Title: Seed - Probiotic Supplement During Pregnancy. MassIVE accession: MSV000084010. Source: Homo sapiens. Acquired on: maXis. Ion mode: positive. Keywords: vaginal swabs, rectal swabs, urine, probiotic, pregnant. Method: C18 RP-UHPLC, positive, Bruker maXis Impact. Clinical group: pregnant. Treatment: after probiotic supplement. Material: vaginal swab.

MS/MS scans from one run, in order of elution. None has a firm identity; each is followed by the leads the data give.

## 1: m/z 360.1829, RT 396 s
105.0330 (100%) <C7H5O+>
106.0375 (8%)
160.9907 (36%)
163.0751 (67%) <C10H11O2+ loss of C10H15NO3>
164.0788 (8%)
179.0022 (18%)
197.0131 (9%)
Result: Ion formula probably C20H26NO5+. Another ion of the same compound would help confirm this. Confidence 0.85.

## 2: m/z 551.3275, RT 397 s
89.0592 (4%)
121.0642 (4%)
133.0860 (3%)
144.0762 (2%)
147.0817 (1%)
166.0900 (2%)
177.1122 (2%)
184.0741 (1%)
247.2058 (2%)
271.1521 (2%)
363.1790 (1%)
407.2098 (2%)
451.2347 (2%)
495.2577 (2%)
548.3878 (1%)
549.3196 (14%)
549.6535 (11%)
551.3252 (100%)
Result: Small ions: 89.0592 C4H9O2+. Often a marker: 89.0592 (polyethylene glycol unit); isomers are possible.

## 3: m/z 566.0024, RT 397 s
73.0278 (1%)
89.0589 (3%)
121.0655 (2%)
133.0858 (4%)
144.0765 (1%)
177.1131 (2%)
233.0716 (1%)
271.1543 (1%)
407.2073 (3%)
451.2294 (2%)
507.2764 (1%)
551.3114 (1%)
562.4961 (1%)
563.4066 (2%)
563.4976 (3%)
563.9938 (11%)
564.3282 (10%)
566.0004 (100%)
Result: Small ions: 89.0589 C4H9O2+, 73.0278 C3H5O2+. Often a marker: 89.0589 (polyethylene glycol unit); isomers are possible.

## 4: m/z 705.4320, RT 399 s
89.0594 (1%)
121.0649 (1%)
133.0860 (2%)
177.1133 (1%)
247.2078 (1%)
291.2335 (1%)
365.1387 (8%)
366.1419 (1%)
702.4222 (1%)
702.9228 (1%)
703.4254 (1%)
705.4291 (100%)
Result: Small ions: 89.0594 C4H9O2+. Formula candidates: C38H61N2O10+ 0.09.

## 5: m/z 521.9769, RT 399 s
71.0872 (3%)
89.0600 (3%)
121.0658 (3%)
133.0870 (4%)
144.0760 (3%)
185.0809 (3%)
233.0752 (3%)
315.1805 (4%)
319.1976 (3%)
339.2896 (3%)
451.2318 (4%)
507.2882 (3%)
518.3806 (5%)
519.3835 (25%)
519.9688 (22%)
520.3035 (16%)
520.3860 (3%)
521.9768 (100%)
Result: Small ions: 89.0600 C4H9O2+, 71.0872 C5H11+.

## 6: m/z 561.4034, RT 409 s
133.0854 (1%) <C6H13O3+>
558.8323 (1%)
561.4033 (100%) <precursor>
Result: Likely Octaethylene glycol monododecyl ether, CCCCCCCCCCCCOCCOCCOCCOCCOCCOCCOCCOCCO or a close isomer (C28H58O9, [M+Na]+). This scan alone may not settle the call. Confidence 0.76.
Chance of each structure for C28H58O9 [M+Na]+: Octaethylene glycol monododecyl ether, CCCCCCCCCCCCOCCOCCOCCOCCOCCOCCOCCOCCO: 0.76; something else: 0.24

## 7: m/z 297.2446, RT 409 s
67.0556 (6%) <C5H7+>
79.0548 (6%) <C6H7+>
81.0699 (16%) <C6H9+>
83.0853 (7%) <C6H11+>
93.0697 (14%) <C7H9+>
95.0855 (32%) <C7H11+>
107.0861 (5%) <C8H11+ loss of C10H22O3>
109.1017 (19%) <C8H13+ loss of C10H20O3>
121.1013 (9%) <C9H13+ loss of C9H20O3>
135.1159 (12%) <C10H15+ loss of C8H18O3>
141.1285 (5%) <C9H17O+ loss of C9H16O2>
151.1488 (5%) <C11H19+ loss of C7H14O3>
153.1268 (15%) <C10H17O+ loss of C8H16O2>
169.1596 (26%) <C11H21O+ loss of C7H12O2>
170.1617 (5%)
183.1390 (100%) <C11H19O2+ loss of C7H14O>
184.1417 (8%)
251.2371 (11%) <C17H31O+ loss of CH2O2>
Result: Ion formula probably C18H33O3+. Confidence 0.90.

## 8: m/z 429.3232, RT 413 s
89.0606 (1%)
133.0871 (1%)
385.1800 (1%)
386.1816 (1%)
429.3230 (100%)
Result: Ion formula probably C24H45O6+. May be an in-source fragment.
